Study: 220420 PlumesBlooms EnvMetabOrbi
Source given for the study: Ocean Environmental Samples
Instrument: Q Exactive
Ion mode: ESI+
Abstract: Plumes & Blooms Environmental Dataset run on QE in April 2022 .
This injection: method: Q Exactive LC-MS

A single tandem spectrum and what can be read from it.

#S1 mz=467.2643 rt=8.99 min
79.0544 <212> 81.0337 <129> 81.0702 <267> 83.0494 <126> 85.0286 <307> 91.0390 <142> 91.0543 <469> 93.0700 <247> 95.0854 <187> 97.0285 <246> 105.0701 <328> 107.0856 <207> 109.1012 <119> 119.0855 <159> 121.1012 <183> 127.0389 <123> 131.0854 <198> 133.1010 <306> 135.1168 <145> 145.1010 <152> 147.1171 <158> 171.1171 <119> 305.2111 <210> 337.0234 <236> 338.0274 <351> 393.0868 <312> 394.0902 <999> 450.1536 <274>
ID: Composition C25H39O8+; not identified further. A better scan would help confirm this.
Fragment ions: 79.0544 C6H7+; 81.0337 C5H5O+; 81.0702 C6H9+; 83.0494 C5H7O+; 85.0286 C4H5O2+; 91.0390 C3H7O3+; 91.0543 C7H7+; 93.0700 C7H9+; 95.0854 C7H11+; 97.0285 C5H5O2+; 105.0701 C8H9+; 107.0856 C8H11+; 109.1012 C8H13+; 119.0855 C9H11+; 121.1012 C9H13+; 127.0389 C6H7O3+; 131.0854 C10H11+; 133.1010 C10H13+; 135.1168 C10H15+; 145.1010 C11H13+; 147.1171 C11H15+; 171.1171 C13H15+; 305.2111 C19H29O3+ (loss of C6H10O5)
